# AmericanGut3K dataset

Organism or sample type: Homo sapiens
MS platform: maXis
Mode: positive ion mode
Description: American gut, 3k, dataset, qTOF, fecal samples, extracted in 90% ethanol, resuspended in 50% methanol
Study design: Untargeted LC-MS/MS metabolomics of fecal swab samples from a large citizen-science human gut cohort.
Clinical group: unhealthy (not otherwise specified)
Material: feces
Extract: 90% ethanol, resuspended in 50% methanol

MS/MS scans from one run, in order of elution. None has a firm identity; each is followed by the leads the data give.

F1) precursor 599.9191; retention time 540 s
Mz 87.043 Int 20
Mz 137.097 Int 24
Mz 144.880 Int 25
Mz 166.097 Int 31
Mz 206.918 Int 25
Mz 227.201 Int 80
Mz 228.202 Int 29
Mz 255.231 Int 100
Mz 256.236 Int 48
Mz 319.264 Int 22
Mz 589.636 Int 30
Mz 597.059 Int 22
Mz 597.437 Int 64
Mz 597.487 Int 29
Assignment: Small ions: 166.097 C8H12N3O+, 87.043 C4H7O2+.

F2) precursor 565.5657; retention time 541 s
Mz 117.088 Int 7
Mz 166.130 Int 7
Mz 175.135 Int 6
Mz 227.208 Int 6
Mz 281.291 Int 10
Mz 282.278 Int 98 C18H36NO+
Mz 283.280 Int 18
Mz 299.305 Int 14 C18H39N2O+
Mz 300.309 Int 6
Mz 309.328 Int 16
Mz 310.310 Int 90 C20H40NO+
Mz 311.310 Int 29
Mz 327.339 Int 19
Mz 565.564 Int 100 C36H73N2O2+ precursor
Assignment: Ion formula probably C36H73N2O2+. A better scan would help confirm this.
Ranked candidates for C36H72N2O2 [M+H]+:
N-[2-(hexadecanoylamino)ethyl]octadecanamide, CCCCCCCCCCCCCCCCCC(=O)NCCNC(=O)CCCCCCCCCCCCCCC (0.22)
N-[4-(hexadecanoylamino)butyl]hexadecanamide, CCCCCCCCCCCCCCCC(=O)NCCCCNC(=O)CCCCCCCCCCCCCCC (0.09)
not listed (0.69)

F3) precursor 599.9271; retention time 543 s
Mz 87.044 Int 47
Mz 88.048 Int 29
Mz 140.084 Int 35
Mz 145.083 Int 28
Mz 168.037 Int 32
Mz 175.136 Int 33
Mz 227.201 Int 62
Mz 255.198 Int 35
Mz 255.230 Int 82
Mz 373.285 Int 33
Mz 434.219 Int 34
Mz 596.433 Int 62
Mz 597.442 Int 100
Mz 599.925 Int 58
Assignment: Small ions: 87.044 C4H7O2+.

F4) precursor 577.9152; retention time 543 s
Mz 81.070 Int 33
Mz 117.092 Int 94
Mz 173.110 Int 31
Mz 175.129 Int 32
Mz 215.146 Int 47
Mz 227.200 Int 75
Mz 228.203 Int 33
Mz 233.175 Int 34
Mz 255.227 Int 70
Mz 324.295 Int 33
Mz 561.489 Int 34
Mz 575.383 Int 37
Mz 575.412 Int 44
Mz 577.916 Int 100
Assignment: Small ions: 81.070 C6H9+.

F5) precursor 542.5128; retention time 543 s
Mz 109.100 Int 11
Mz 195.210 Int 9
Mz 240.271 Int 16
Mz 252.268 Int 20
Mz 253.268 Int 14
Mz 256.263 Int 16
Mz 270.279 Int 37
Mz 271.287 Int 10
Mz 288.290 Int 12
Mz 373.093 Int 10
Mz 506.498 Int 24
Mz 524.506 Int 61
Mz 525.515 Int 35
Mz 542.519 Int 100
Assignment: No confident match or formula.

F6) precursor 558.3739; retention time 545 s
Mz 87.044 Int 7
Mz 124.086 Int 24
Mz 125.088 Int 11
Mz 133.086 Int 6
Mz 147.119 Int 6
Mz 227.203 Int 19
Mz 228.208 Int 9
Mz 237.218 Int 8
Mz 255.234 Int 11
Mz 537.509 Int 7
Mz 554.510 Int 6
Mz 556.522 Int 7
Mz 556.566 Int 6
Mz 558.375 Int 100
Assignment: Small ions: 124.086 C6H10N3+, 87.044 C4H7O2+.

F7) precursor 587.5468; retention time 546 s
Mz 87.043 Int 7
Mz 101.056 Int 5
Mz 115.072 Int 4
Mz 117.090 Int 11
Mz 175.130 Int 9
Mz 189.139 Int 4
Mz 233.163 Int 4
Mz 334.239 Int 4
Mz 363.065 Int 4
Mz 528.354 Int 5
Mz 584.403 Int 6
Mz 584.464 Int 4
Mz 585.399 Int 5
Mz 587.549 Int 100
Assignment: Ion formula C36H72N2NaO2+; adduct and structure open. Another ion of the same compound would help confirm this.

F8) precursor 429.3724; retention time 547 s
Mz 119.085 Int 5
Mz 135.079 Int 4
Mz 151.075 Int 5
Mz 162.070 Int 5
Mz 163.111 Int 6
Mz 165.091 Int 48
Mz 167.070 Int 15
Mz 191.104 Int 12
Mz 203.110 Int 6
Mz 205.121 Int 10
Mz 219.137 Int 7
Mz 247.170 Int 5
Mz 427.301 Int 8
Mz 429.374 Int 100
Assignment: Small ions: 119.085 C9H11+.

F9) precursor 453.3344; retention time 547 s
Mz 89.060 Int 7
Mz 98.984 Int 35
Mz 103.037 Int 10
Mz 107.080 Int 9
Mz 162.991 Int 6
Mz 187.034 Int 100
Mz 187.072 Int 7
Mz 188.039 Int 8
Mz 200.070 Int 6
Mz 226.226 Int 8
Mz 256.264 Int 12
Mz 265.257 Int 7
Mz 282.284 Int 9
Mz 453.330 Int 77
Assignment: Small ions: 107.080 C3H11N2O2+, 89.060 C4H9O2+.

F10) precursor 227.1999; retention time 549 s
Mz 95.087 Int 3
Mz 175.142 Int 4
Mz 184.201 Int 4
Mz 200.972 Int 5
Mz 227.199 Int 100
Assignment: Ion formula probably C14H27O2+.

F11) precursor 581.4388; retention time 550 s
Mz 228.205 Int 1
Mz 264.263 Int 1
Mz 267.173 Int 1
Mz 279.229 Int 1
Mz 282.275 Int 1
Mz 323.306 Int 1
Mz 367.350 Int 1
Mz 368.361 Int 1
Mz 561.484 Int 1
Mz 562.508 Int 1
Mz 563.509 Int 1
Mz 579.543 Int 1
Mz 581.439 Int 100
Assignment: Ion formula probably C32H62NaO7+. A better scan would help confirm this.

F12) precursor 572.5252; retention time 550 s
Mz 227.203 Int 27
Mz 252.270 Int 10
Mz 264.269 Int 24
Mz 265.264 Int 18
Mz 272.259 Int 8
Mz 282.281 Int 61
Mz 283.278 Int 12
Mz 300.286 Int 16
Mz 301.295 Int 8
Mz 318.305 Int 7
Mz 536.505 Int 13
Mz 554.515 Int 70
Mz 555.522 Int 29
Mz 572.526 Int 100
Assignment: Ion formula probably C34H70NO5+. A better scan would help confirm this.

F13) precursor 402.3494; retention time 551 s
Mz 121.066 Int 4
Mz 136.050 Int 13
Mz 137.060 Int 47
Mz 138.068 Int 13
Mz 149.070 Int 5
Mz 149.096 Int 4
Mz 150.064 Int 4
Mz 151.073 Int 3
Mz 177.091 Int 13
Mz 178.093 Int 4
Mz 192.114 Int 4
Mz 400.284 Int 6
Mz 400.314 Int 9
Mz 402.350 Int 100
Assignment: Small ions: 149.096 C10H13O+, 137.060 C8H9O2+. Formula candidates: C23H49NO2P+ 0.09.

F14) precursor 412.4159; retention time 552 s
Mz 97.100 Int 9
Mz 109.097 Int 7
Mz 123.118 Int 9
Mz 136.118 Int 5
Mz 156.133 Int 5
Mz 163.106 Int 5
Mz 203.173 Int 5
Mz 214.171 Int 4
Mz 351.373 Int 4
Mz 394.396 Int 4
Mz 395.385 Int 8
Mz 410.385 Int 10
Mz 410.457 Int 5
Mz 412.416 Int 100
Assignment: Ion formula probably C26H54NO2+. A better scan would help confirm this.

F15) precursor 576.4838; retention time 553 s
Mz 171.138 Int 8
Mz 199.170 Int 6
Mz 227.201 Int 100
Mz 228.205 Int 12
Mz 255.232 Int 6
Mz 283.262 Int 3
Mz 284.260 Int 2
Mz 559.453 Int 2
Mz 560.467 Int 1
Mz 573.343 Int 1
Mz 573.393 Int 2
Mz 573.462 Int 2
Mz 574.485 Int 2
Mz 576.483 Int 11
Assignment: Ion formula probably C32H66NO7+. Another ion of the same compound would help confirm this.

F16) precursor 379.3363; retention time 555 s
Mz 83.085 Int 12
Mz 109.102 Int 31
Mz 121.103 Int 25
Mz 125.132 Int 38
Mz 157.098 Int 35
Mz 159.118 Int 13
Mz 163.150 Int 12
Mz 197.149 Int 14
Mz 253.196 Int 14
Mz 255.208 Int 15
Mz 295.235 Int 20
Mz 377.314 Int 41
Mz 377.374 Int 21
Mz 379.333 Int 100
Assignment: Ion formula probably C28H43+. Another ion of the same compound would help confirm this.

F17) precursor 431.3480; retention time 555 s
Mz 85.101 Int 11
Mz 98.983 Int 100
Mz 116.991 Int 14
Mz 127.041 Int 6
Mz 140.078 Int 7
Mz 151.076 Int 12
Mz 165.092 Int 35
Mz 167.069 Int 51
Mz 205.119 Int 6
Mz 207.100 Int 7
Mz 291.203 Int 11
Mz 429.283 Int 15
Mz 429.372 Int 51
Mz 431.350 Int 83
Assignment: Small ions: 85.101 C6H13+.

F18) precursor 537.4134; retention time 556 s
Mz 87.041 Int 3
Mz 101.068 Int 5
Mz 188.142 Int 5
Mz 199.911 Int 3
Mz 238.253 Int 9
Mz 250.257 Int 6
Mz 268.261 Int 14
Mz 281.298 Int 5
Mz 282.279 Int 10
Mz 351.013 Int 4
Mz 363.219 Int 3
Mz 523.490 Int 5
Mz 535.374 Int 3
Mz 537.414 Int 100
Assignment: Unknown.

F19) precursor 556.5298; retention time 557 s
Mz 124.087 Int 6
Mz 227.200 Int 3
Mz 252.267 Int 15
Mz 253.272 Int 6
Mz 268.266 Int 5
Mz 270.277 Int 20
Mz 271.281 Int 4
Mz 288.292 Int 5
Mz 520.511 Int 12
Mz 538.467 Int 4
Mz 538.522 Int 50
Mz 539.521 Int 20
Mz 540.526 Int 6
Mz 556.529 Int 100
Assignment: Ion formula C34H70NO4+; adduct and structure open. A better scan would help confirm this.

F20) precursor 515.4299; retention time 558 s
Mz 117.092 Int 5
Mz 199.169 Int 15 C12H23O2+
Mz 226.891 Int 7
Mz 227.201 Int 100 C14H27O2+
Mz 228.205 Int 13
Mz 228.231 Int 8
Mz 229.206 Int 8
Mz 255.239 Int 5
Mz 256.239 Int 7
Mz 355.125 Int 5
Mz 459.312 Int 7
Mz 469.306 Int 5
Mz 481.347 Int 6
Mz 513.499 Int 8
Assignment: Ion formula probably C30H59O6+.
Ranked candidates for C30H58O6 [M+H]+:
2-[2-(2-dodecanoyloxyethoxy)ethoxy]ethyl dodecanoate, CCCCCCCCCCCC(=O)OCCOCCOCCOC(=O)CCCCCCCCCCC (0.19)
not listed (0.81)

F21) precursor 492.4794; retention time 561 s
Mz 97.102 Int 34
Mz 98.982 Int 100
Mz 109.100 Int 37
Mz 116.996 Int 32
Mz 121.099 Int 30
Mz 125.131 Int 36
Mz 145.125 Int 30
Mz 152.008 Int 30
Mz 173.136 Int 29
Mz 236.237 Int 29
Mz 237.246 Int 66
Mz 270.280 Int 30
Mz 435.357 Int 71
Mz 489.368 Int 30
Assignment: Ion formula C32H62NO2+; adduct and structure open. A better scan would help confirm this. Much of the strong signal is not assigned to this ion.

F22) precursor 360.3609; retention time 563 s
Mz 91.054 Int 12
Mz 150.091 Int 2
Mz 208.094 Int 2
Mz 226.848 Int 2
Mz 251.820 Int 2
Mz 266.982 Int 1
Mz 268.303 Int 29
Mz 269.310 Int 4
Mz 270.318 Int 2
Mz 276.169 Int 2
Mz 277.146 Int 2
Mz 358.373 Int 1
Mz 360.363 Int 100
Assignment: Ion formula probably C25H46N+.

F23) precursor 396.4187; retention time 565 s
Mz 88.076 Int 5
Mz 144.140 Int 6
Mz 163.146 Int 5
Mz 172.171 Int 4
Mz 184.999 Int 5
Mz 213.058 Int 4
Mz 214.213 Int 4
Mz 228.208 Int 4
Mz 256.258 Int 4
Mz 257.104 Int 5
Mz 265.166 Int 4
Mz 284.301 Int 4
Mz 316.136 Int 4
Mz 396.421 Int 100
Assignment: Ion formula probably C26H54NO+. A better scan would help confirm this.

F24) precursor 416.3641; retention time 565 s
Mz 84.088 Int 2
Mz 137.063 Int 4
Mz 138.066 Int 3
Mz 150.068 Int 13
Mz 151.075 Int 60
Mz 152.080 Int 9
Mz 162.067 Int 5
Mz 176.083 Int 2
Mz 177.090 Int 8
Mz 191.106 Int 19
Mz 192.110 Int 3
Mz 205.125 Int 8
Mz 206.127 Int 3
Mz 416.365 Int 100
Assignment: Small ions: 151.075 C9H11O2+. Formula candidates: C24H51NO2P+ 0.09.

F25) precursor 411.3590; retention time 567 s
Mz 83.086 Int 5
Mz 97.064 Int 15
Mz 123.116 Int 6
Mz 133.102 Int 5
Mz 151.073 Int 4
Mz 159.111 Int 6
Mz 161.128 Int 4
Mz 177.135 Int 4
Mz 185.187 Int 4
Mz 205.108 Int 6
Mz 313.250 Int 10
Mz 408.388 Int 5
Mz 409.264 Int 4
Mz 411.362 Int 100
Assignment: Small ions: 123.116 C9H15+. Formula candidates: C24H47N2O3+ 0.08.

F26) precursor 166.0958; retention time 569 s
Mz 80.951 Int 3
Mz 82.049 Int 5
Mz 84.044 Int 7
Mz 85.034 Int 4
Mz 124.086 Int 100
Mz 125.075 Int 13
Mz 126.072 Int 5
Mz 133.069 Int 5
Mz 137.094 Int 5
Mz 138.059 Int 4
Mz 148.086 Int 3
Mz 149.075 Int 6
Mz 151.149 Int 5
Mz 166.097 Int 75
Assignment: Small ions: 124.086 C6H10N3+, 84.044 C4H6NO+.

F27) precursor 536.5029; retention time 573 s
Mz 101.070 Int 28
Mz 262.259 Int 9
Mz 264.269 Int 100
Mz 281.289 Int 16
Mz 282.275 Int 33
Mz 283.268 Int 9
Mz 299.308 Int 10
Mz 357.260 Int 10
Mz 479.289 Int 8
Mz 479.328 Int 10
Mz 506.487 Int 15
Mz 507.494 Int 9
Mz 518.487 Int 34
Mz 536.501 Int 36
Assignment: Ion formula C34H66NO3+; adduct and structure open.

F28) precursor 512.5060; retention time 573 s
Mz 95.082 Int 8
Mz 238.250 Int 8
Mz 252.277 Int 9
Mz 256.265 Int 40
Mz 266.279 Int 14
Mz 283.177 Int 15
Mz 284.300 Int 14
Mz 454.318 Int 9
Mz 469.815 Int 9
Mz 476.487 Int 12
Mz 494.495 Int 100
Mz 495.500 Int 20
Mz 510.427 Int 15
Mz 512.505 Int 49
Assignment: Ion formula probably C32H66NO3+.

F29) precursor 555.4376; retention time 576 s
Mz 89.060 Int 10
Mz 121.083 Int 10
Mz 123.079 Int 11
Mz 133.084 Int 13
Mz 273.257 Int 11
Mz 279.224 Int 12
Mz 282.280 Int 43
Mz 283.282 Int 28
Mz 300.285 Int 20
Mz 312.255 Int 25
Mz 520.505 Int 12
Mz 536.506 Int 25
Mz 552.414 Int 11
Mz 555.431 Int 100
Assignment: Small ions: 89.060 C4H9O2+.
